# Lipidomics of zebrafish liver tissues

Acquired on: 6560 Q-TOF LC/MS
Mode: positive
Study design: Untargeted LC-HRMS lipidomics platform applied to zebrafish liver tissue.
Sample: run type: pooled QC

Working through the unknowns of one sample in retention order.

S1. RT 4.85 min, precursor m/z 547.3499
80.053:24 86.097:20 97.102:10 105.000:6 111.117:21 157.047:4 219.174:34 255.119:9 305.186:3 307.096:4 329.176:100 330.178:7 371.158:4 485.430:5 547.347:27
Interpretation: Small ions: 111.117 C8H15+, 86.097 C5H12N+. No formula scored well. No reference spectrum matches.

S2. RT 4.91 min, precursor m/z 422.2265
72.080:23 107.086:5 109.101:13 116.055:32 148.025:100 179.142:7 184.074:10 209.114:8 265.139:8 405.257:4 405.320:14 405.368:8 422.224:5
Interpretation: Small ions: 109.101 C8H13+, 107.086 C8H11+, 72.080 C4H10N+. No formula scored well. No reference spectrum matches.

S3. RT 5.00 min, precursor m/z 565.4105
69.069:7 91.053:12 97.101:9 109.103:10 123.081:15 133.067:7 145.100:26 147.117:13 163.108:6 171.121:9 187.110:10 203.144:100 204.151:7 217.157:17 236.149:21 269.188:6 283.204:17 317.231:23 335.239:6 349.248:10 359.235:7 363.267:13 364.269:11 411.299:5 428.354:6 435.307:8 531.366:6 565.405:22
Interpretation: [M+H]+ of C40H52O2; best candidate, uncertain: Canthaxanthin (Euglenanone), CC(C=CC=C(C)C=CC1=C(C)C(=O)CCC1(C)C)=CC=CC=C(C)C=CC=C(C)C=CC1=C(C)C(=O)CCC1(C)C. Class: Prenol lipids. This scan alone may not settle the call. (p = 0.54).
Peaks: 69.069 C5H9+ | 97.101 C7H13+ | 147.117 C11H15+ | 203.144 C14H19O+ | 269.188 C19H25O+ | 283.204 C20H27O+ | 335.239 C24H31O+ | 359.235 C26H31O+ | 363.267 C26H35O+ | 435.307 C33H39+ | 565.405 precursor
Candidates for C40H52O2 [M+H]+, with the chance of each: Canthaxanthin (Euglenanone), CC(C=CC=C(C)C=CC1=C(C)C(=O)CCC1(C)C)=CC=CC=C(C)C=CC=C(C)C=CC1=C(C)C(=O)CCC1(C)C (54%) | e,e-carotene-3,3'-dione, CC(C=CC=C(C)C=CC1C(C)=CC(=O)CC1(C)C)=CC=CC=C(C)C=CC=C(C)C=CC1C(C)=CC(=O)CC1(C)C (3%) | CC(C=CC=C(C)C=CC1=C(C)C(=O)CCC1(C)C)=CC=CC=C(C)C=CC=C(C)C=CC1C=C(C)C(=O)CC1(C)C (3%) | something else (40%)

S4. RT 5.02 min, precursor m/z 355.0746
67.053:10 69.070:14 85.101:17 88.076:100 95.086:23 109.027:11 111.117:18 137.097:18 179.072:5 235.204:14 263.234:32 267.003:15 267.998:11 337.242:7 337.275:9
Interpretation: Small ions: 137.097 C9H13O+, 111.117 C8H15+, 95.086 C7H11+, 88.076 C4H10NO+, 85.101 C6H13+, 69.070 C5H9+. No formula scored well. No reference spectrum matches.

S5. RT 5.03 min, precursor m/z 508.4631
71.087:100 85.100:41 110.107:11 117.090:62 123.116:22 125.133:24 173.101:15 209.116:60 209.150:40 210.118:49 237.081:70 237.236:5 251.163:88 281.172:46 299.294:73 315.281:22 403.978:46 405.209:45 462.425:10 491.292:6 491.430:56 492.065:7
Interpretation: Precursor loses NH3 to 491.430. Small ions: 125.133 C9H17+, 123.116 C9H15+, 85.100 C6H13+. No formula scored well. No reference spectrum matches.

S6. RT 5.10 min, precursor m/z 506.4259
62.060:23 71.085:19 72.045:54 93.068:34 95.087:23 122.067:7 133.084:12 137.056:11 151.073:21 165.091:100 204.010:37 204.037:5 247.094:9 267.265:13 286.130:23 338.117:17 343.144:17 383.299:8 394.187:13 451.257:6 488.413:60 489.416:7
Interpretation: Precursor loses H2O to 488.413. Formula candidates: C31H56NO4+ (score 0.82, explains 39%); C28H60NO4S+ (score 0.18, explains 43%). Top candidate: [M+H]+ of C31H55NO4. Under C31H56NO4+: main product ions: 488.413 C31H54NO3+, 165.091 C10H13O2+, 72.045 C3H6NO+, 71.085 C5H11+, 62.060 C2H8NO+. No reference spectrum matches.

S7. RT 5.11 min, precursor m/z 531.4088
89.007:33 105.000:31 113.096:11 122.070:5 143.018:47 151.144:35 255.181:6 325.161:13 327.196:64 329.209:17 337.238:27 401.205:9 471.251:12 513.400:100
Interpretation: Ion formula probably C33H55O5+. This scan alone may not settle the call. Much of the strong signal is not assigned to this ion.

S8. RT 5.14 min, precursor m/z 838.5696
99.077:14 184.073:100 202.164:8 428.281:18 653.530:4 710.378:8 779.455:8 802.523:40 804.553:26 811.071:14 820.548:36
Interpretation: Tentatively the lipid PC 38:6;O2 (C46H80NO10P, [M+H]+). (p = 0.59).
Peaks: 184.073 C5H15NO4P+ | 428.281 C26H38NO4+ | 820.548 C46H79NO9P+ loss of H2O

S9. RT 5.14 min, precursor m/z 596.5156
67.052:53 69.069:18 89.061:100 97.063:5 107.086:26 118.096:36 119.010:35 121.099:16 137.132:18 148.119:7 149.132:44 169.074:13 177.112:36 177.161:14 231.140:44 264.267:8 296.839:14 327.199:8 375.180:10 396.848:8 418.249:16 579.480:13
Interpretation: Ion formula probably C32H70NO8+. (p = 0.53).
Peaks: 69.069 C5H9+ | 107.086 C8H11+ | 137.132 C10H17+ | 149.132 C11H17+ | 169.074 C8H11NO3+• | 264.267 C18H34N+ | 327.199 C14H31O8+ | 579.480 C32H67O8+ loss of NH3
Candidates for C32H66O8 [M+NH4]+, with the chance of each: CCCCCCCCCCCCCCCCCCOCCOCCOCCOCCOCCOCCOCCO (35%) | something else (65%)

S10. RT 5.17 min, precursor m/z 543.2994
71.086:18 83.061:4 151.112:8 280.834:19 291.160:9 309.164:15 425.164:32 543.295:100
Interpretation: Small ions: 151.112 C10H15O+, 83.061 C4H7N2+, 71.086 C5H11+. No formula scored well. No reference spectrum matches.

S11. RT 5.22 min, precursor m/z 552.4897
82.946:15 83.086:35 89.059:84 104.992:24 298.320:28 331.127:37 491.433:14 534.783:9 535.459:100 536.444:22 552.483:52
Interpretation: Precursor loses NH3 to 535.459. Small ions: 89.059 C4H9O2+, 83.086 C6H11+. No formula scored well. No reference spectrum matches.

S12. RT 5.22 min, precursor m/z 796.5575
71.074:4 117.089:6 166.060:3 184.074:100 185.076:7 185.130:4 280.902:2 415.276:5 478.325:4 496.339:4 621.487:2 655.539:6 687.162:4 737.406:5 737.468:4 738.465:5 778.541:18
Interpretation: Ion formula probably C44H79NO9P+. Class: Glycerophospholipids. (p = 0.89).
Peaks: 184.074 C5H15NO4P+ | 655.539 C39H76O5P+ | 738.465 C40H69NO9P+ loss of C4H10 | 778.541 C44H77NO8P+ loss of H2O

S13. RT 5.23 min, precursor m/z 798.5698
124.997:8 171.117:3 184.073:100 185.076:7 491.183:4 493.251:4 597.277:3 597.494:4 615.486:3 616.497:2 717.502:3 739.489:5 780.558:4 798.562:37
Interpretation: Likely formula C44H80NO9P ([M+H]+, ion C44H81NO9P+). This scan alone may not settle the call. (p = 0.77).
Peaks: 184.073 C5H15NO4P+ | 739.489 C41H72O9P+ loss of C3H9N | 780.558 C44H79NO8P+ loss of H2O | 798.562 precursor

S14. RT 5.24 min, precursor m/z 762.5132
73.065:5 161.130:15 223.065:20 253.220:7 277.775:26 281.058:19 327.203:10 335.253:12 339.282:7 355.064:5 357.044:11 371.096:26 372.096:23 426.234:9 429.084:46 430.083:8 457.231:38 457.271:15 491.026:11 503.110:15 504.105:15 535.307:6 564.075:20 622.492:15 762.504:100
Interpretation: Ion formula probably C43H73NO8P+.

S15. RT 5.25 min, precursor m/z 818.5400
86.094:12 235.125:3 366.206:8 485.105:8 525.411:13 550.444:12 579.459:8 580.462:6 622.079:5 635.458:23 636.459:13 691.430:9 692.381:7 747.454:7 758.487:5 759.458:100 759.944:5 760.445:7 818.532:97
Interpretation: Ion formula probably C44H78NNaO9P+. (p = 0.53).
Peaks: 747.454 C40H69NaO9P+ loss of C4H9N | 759.458 C41H69NaO9P+ loss of C3H9N | 818.532 precursor

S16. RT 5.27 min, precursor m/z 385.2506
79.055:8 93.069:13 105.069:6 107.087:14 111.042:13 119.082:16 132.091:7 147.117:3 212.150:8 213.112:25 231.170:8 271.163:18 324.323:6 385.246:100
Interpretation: Small ions: 147.117 C11H15+, 105.069 C8H9+, 93.069 C7H9+, 79.055 C6H7+. No formula scored well. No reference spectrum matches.

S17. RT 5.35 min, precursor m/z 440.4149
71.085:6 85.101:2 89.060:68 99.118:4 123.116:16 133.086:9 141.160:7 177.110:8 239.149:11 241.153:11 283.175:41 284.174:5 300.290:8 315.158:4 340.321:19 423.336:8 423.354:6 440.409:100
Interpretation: Ion formula probably C27H54NO3+. This scan alone may not settle the call. (p = 0.69).
Peaks: 71.085 C5H11+ | 99.118 C7H15+ | 123.116 C9H15+ | 300.290 C18H38NO2+ | 340.321 C21H42NO2+ | 440.409 precursor

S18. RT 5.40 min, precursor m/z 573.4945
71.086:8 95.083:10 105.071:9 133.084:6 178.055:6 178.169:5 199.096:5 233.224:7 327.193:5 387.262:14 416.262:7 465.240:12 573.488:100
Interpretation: Ion formula probably C37H65O4+. This scan alone may not settle the call.

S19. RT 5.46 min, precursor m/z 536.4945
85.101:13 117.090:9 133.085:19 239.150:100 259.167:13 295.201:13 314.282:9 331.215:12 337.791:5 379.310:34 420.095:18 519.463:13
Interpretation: Likely formula C30H62O6 ([M+NH4]+, ion C30H66NO6+). This scan alone may not settle the call. (p = 0.70).
Peaks: 85.101 C6H13+ | 117.090 C6H13O2+ | 239.150 C10H23O6+ | 519.463 C30H63O6+ loss of NH3
Candidates for C30H62O6 [M+NH4]+, with the chance of each: CCCCCCCCCCOCCOCCOCCOCCOCCOCCCCCCCCCC (16%) | CCCCCCCCCCCCCCCCCCCCOCCOCCOCCOCCOCCO (in silico) (6%) | something else (78%)
